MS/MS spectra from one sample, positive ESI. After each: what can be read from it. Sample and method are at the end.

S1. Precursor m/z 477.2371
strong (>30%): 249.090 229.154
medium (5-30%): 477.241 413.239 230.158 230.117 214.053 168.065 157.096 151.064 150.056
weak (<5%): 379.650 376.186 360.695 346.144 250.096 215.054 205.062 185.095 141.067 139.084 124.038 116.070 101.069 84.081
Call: Ion C20H37N4O7S+, likely [M+H]+ of C20H36N4O7S; structure open. Class: Polypeptides. (p = 0.90). RT 1.9 min.
Peak assignments: 477.241 precursor | 230.117 C14H16NO2+ | 229.154 C11H21N2O3+ | 214.053 C9H12NO3S+ | 168.065 C8H10NO3+ | 157.096 C7H13N2O2+
Possible structures for C20H36N4O7S [M+H]+ (probability): CCC(C)C(NC(=O)C1CCCN1C(=O)C(CCS(C)=O)NC(=O)C(N)C(C)O)C(=O)O (in silico), p=8% | CC(C)CC(NC(=O)C1CCCN1C(=O)C(CCS(C)=O)NC(=O)C(N)C(C)O)C(=O)O (in silico), p=3% | none of these, p=89%

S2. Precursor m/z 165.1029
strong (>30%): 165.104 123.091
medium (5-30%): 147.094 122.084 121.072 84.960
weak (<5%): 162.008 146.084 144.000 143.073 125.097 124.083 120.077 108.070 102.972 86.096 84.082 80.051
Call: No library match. Formula candidates: C9H13N2O+, score 0.54. Top candidate: [M+H]+ of C9H12N2O. Under C9H13N2O+: peaks explained: 123.091 C7H11N2+, 84.082 C5H10N+. Neutral losses: C2H2O to 123.091. RT 2.1 min.

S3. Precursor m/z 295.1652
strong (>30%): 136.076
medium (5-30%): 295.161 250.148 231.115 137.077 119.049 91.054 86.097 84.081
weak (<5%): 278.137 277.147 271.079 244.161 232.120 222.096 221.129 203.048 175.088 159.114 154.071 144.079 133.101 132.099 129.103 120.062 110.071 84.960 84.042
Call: Likely H-Tyr-Leu-OH, CC(C)CC(NC(=O)C(N)Cc1ccc(O)cc1)C(=O)O or a close isomer (C15H22N2O4, [M+H]+). Class: Carboxylic acids and derivatives. (p = 0.89). RT 2.0 min.
Peak assignments: 295.161 precursor | 278.137 C15H20NO4+ loss of NH3 | 136.076 C8H10NO+ loss of C7H13NO3 | 119.049 C8H7O+ loss of C7H16N2O3 | 91.054 C7H7+ | 86.097 C5H12N+ | 84.081 C5H10N+
Possible structures for C15H22N2O4 [M+H]+ (probability): H-Tyr-Leu-OH, CC(C)CC(NC(=O)C(N)Cc1ccc(O)cc1)C(=O)O, p=38% | H-Tyr-Ile-OH, CCC(C)C(NC(=O)C(N)Cc1ccc(O)cc1)C(=O)O, p=9% | none of these, p=53%

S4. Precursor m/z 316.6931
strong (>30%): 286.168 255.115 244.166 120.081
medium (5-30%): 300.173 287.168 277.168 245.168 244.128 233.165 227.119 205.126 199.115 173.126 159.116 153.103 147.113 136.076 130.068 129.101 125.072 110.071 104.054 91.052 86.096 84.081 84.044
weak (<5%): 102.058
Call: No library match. No formula scored well. Low-mass fragments fit 86.096 C5H12N+, 84.081 C5H10N+. Commonly read as 84.081 (lysine or pipecolate immonium), though other structures fit. RT 2.1 min.

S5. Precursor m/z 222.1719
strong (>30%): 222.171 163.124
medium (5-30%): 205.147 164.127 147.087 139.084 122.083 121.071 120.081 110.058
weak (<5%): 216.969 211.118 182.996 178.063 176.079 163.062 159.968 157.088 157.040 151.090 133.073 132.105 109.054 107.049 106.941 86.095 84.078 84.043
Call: Ion C11H20N5+, likely [M+H]+ of C11H19N5; structure open. This scan alone may not settle the call. (p = 0.89). RT 1.9 min.
Peak assignments: 222.171 precursor | 163.124 C10H15N2+ loss of CH5N3 | 120.081 C8H10N+ loss of C3H10N4

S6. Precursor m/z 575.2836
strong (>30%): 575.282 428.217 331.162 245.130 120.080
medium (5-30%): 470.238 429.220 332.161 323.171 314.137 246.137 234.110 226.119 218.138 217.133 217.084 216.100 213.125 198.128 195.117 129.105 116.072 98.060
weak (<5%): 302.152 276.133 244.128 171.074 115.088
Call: Likely NC(=O)CCC(NC(=O)C1CCCN1C(=O)C1CCCN1C(=O)C(N)Cc1ccccc1)C(=O)NC(CO)C(=O)O or a close isomer (C27H38N6O8, [M+H]+). Class: Polypeptides. (p = 0.74). RT 2.1 min.
Peak assignments: 575.282 precursor | 470.238 C24H32N5O5+ loss of C3H7NO3 | 276.133 C14H18N3O3+ | 244.128 C10H18N3O4+ | 226.119 C10H16N3O3+ | 217.133 C13H17N2O+ | 198.128 C14H16N+ | 195.117 C15H15+ | 120.080 C8H10N+ | 116.072 C5H10NO2+ | 98.060 C5H8NO+
Possible structures for C27H38N6O8 [M+H]+ (probability): NC(=O)CCC(NC(=O)C1CCCN1C(=O)C1CCCN1C(=O)C(N)Cc1ccccc1)C(=O)NC(CO)C(=O)O, p=74% | none of these, p=26%

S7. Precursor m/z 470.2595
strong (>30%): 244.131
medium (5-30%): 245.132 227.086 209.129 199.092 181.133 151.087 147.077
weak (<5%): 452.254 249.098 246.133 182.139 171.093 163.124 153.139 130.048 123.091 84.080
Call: Ion formula probably C21H36N5O7+. Another ion of the same compound would help confirm this. (p = 0.64). RT 2.1 min.
Peak assignments: 452.254 C21H34N5O6+ loss of H2O | 209.129 C11H17N2O2+ | 199.092 C5H15N2O6+ | 181.133 C10H17N2O+ | 163.124 C10H15N2+ | 153.139 C9H17N2+ | 151.087 C8H11N2O+ | 147.077 C5H11N2O3+ | 123.091 C7H11N2+

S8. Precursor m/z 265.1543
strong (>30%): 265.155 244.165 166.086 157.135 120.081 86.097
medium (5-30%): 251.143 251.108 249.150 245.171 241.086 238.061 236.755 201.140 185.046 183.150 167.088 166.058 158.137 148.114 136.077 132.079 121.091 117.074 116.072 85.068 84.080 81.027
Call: Ion C14H21N2O3+, likely [M+H]+ of C14H20N2O3; structure open. This scan alone may not settle the call. (p = 0.78). RT 1.9 min.
Peak assignments: 265.155 precursor | 201.140 C13H17N2+ loss of CH2O2 + H2O | 183.150 C10H19N2O+ loss of C4H2O2 | 166.086 C9H12NO2+ loss of C5H9NO | 157.135 C8H17N2O+ loss of C6H4O2 | 132.079 C9H10N+ loss of C5H11NO3 | 120.081 C8H10N+ loss of C6H11NO3 | 86.097 C5H12N+ loss of C9H9NO3 | 84.080 C5H10N+ loss of C9H11NO3

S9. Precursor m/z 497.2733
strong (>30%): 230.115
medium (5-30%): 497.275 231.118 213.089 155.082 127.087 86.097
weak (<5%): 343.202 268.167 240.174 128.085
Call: [M+H]+ of C22H36N6O7; a weak lead is CCC(C)C(NC(=O)C1CCCN1C(=O)CN)C(=O)N1CCCC1C(=O)NC(CC(N)=O)C(=O)O or something close to it. Class: Polypeptides. (p = 0.52). RT 2.2 min.
Peak assignments: 497.275 precursor | 155.082 C7H11N2O2+ | 127.087 C6H11N2O+ | 86.097 C5H12N+
Possible structures for C22H36N6O7 [M+H]+ (probability): CCC(C)C(NC(=O)C1CCCN1C(=O)CN)C(=O)N1CCCC1C(=O)NC(CC(N)=O)C(=O)O, p=30% | CC(C)CC(NC(=O)C1CCCN1C(=O)CN)C(=O)N1CCCC1C(=O)NC(CC(N)=O)C(=O)O (in silico), p=10% | none of these, p=60%

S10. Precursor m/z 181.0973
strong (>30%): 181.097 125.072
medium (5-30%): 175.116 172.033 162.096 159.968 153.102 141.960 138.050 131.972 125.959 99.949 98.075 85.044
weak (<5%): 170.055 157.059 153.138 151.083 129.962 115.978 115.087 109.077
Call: Composition C9H13N2O2+; not identified further. This scan alone may not settle the call. RT 2.0 min.

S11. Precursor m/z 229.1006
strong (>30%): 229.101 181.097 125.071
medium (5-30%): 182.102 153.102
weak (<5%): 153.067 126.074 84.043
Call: [M+H]+ of C10H16N2O2S; a weak lead is cyclo(methionylpropyl), CSCCC1NC(=O)C2CCCN2C1=O or something close to it. (p = 0.60). RT 2.0 min.
Peak assignments: 229.101 precursor | 181.097 C9H13N2O2+ loss of CH4S | 153.102 C8H13N2O+ loss of C2H4OS | 125.071 C6H9N2O+ loss of C4H8OS
Possible structures for C10H16N2O2S [M+H]+ (probability): cyclo(methionylpropyl), CSCCC1NC(=O)C2CCCN2C1=O, p=60% | none of these, p=40%

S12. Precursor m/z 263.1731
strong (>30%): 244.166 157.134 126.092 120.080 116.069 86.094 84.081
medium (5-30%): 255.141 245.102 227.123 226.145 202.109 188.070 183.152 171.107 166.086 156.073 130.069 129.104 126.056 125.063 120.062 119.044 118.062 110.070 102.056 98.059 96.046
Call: Ion formula probably C15H23N2O2+. This scan alone may not settle the call. Much of the strong signal is not assigned to this ion. RT 1.9 min.

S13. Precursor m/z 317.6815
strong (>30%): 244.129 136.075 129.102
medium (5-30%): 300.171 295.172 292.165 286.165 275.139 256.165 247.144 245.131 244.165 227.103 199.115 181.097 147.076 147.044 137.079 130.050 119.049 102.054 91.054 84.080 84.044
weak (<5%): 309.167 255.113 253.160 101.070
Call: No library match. No formula scored well. Low-mass fragments fit 102.054 C4H8NO2+, 84.080 C5H10N+. Commonly read as 84.080 (lysine or pipecolate immonium), though other structures fit. RT 2.0 min.

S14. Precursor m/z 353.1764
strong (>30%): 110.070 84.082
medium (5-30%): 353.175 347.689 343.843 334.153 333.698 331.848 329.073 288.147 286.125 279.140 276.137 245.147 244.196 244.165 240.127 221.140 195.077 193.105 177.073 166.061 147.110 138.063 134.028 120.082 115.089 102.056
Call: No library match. No formula scored well. Low-mass fragments fit 102.056 C4H8NO2+, 84.082 C5H10N+. Commonly read as 84.082 (lysine or pipecolate immonium), though other structures fit. RT 1.9 min.

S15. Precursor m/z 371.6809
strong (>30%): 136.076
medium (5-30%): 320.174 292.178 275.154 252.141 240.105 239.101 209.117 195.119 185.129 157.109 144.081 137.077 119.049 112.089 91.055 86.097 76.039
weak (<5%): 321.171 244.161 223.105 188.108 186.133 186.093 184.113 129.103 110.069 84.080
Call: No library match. No formula scored well. Low-mass fragments fit 144.081 C10H10N+, 86.097 C5H12N+, 76.039 C2H6NO2+. RT 2.1 min.

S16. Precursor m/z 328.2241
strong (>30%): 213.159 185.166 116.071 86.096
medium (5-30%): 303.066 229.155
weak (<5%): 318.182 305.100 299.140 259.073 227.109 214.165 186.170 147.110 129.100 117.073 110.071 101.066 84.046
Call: [M+H]+ of C16H29N3O4; a weak lead is Leu-Val-Pro, CC(C)CC(N)C(=O)NC(C(=O)N1CCCC1C(=O)O)C(C)C or something close to it. Class: Carboxylic acids and derivatives. (p = 0.52). RT 2.1 min.
Peak assignments: 229.155 C11H21N2O3+ loss of C5H9NO | 213.159 C11H21N2O2+ loss of C5H9NO2 | 185.166 C10H21N2O+ loss of C6H9NO3 | 116.071 C5H10NO2+ | 86.096 C5H12N+
Possible structures for C16H29N3O4 [M+H]+ (probability): Ile-Val-Pro, CCC(C)C(N)C(=O)NC(C(=O)N1CCCC1C(=O)O)C(C)C, p=10% | Val-Ile-Pro, CCC(C)C(NC(=O)C(N)C(C)C)C(=O)N1CCCC1C(=O)O, p=8% | Leu-Val-Pro, CC(C)CC(N)C(=O)NC(C(=O)N1CCCC1C(=O)O)C(C)C, p=6% | Val-Leu-Pro, CC(C)CC(NC(=O)C(N)C(C)C)C(=O)N1CCCC1C(=O)O, p=4% | none of these, p=72%

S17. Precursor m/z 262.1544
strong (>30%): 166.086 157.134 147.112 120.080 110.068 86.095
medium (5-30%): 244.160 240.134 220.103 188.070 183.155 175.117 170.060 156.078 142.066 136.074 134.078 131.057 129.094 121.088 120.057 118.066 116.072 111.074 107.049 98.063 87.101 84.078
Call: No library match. Formula candidates: C14H20N3O2+, score 0.29. Low-mass fragments fit 116.072 C5H10NO2+, 86.095 C5H12N+. Commonly read as 86.095 (leucine or isoleucine immonium), though other structures fit. RT 1.9 min.

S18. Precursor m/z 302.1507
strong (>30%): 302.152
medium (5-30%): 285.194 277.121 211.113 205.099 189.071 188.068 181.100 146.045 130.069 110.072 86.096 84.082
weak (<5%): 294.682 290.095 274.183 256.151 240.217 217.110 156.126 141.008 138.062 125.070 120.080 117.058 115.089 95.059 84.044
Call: Ion formula probably C16H20N3O3+. RT 2.0 min.

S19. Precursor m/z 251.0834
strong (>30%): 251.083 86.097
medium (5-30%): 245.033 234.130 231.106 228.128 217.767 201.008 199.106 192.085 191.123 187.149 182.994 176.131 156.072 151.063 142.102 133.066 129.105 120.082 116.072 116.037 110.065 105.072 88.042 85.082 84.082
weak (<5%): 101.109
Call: Composition C10H16N2NaO2S+; not identified further. Another ion of the same compound would help confirm this. RT 2.0 min.

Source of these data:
Source given for the study: Escherichia coli
Acquired on: maXis 4G
Preparation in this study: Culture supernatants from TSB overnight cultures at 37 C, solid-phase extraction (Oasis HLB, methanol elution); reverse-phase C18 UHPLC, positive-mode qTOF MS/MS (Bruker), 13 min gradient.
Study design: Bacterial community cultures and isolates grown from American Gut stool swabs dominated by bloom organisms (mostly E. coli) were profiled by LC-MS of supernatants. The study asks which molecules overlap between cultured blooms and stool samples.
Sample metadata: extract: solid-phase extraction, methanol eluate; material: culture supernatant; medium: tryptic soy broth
Data set: AMG Bloom Attack
Repository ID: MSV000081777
